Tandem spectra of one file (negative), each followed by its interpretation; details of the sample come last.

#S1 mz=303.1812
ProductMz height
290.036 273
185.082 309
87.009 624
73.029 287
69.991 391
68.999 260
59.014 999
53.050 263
Ion formula probably C15H27O6-. Estimated probability 0.70. The spectrum may be mixed. RT 578 s. CE 30.

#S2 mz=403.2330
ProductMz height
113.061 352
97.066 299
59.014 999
Ion formula C20H35O8-; adduct and structure open. Estimated probability 0.98. The spectrum may be mixed. RT 569 s. CE 30.

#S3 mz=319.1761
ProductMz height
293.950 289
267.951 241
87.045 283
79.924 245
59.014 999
Ion formula probably C15H27O7-. Estimated probability 0.72. The spectrum may be mixed. RT 575 s. CE 30.

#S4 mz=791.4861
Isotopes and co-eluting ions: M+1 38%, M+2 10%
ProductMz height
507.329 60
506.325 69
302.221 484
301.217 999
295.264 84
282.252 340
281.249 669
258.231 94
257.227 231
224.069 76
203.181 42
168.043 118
Ion formula probably C44H72O10P-. RT 575 s. CE 30.

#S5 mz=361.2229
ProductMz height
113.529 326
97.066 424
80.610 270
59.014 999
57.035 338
Ion formula C18H33O7-; adduct and structure open. Estimated probability 0.97. The spectrum may be mixed. RT 567 s. CE 30.

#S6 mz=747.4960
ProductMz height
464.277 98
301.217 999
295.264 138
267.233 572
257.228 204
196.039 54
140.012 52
C43H72O8P-; most likely C43H73O8P as [M-H]-. No structure assigned. Class: Glycerophospholipids. Estimated probability 0.95. RT 570 s. CE 30.
Chance of each structure for C43H73O8P [M-H]-: CCC=CCC=CCC=CCC=CCC=CCCCC(=O)OC(COC(=O)CCCCCCCC=CCCCCCCCCC)COP(=O)(O)OC: 7%; CCC=CCC=CCC=CCC=CCC=CCCCC(=O)OC(COC(=O)CCCCCCCC=CCCCCCCCC)COP(=O)(O)OCC: 6%; CCC=CCC=CCC=CCC=CCC=CCCCC(=O)OC(COC(=O)CCCCCCCC=CCCCCCCC)COP(=O)(O)OCCC (in silico): 3%; not listed: 84%

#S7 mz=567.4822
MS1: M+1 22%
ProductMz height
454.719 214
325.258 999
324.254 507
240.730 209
Ion formula probably C34H64NO5-. What was isolated is the M+1 isotope of that ion. RT 577 s. CE 30.

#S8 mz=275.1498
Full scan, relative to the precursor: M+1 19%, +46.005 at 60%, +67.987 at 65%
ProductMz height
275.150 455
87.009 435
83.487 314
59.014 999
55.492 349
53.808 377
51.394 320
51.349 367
Ion formula probably C13H23O6-. RT 564 s. CE 30.

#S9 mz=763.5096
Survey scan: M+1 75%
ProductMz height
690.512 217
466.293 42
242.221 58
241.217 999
Likely the lipid PE 38:6 (C43H74NO8P, [M-H]-). What was isolated is the M+1 isotope of that ion. Estimated probability 0.73. RT 579 s. CE 30.

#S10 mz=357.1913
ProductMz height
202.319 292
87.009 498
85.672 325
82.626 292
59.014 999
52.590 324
Ion formula C18H29O7-; adduct and structure open. Estimated probability 0.97. The spectrum may be mixed. RT 574 s. CE 30.

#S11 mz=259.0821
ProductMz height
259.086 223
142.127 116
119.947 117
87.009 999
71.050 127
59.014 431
C11H15O7-; most likely C11H16O7 as [M-H]-. No structure assigned. Estimated probability 0.71. The spectrum may be mixed. RT 566 s. CE 30.
Chance of each structure for C11H16O7 [M-H]-: CC(=O)OC1C(C)OC(O)(C(C)=O)C1(O)C(C)=O: 18%; CC(=O)C1(O)OC(C)C(O)(C(C)=O)C1(O)C(C)=O: 9%; CCCCC(=O)OCC(O)C1OC(=O)C(O)=C1O: 5%; not listed: 68%

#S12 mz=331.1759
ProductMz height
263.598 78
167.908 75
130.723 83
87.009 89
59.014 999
Ion formula C16H27O7-; adduct and structure open. Estimated probability 0.90. The spectrum may be mixed. RT 564 s. CE 30.

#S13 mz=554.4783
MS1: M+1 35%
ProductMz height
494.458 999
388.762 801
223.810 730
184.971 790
Losses from the precursor: C2H4O2 to 494.458. Ion formula C33H64NO5-; adduct and structure open. Some main peaks are unassigned, so the spectrum may be mixed. RT 577 s. CE 30.

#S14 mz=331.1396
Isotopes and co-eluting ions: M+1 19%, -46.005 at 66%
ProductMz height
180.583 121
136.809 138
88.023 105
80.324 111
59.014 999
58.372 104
Ion formula C15H23O8-; adduct and structure open. A better scan would help confirm this. Estimated probability 0.95. RT 568 s. CE 30.

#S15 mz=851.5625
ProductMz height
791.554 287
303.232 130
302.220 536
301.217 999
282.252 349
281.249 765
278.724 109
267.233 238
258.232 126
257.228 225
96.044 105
Ion formula C47H81NO10P-; adduct and structure open. Class: Glycerophospholipids. What was isolated is the M+1 isotope of that ion. Estimated probability 0.91. RT 570 s. CE 30.

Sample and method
Organism: Caenorhabditis elegans
MS platform: Thermo Orbitrap ID-X Tribrid
Genotype: wild type
Time: day 1 adult
Material: whole worms (day 1 adults)
Method: negative mode lipidomics, C18
Medium: NGM plates with OP50, 51 mM NaCl
Sample: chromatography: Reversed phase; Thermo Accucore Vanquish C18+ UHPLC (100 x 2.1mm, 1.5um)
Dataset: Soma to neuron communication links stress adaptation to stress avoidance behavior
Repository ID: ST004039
